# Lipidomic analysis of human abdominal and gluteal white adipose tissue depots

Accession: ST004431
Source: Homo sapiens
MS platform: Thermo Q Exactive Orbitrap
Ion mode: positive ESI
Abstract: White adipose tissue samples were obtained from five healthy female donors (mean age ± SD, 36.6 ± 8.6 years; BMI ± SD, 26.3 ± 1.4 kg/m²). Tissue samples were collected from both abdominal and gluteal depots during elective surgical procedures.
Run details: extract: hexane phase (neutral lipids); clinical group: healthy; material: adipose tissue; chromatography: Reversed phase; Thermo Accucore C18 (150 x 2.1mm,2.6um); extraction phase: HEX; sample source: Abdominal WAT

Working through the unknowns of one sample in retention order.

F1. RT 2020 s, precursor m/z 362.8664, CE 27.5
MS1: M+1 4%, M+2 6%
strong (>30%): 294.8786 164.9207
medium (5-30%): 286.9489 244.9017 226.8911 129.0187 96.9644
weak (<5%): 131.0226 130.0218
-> Reads as inorganic or metal-containing ion.

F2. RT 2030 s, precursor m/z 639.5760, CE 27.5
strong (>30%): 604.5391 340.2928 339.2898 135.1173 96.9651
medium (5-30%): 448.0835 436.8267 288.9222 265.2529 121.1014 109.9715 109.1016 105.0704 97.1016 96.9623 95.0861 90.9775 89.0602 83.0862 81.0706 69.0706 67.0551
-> Ion formula C39H76NO5+; adduct and structure open. The selected precursor is its M+1 isotope peak.

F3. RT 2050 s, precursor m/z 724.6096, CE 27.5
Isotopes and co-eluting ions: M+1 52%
strong (>30%): 577.5185 549.4875 451.3427 [C27H47O5+] 425.3269 [C25H45O5+] 135.1172 109.1015 [C8H13+] 97.1017 [C7H13+] 96.9637 95.0861 [C7H11+] 85.1018 [C6H13+] 83.0863 [C6H11+] 81.0705 [C6H9+] 71.0862 [C5H11+] 69.0706 [C5H9+] 67.0551 [C5H7+] 57.0707 [C4H9+]
medium (5-30%): 479.3731 453.3580 [C27H49O5+] 131.0707 [C6H11O3+] 121.1015 113.0600 [C6H9O2+] 111.1173 [C8H15+]
-> Ion formula probably C43H82NO7+.
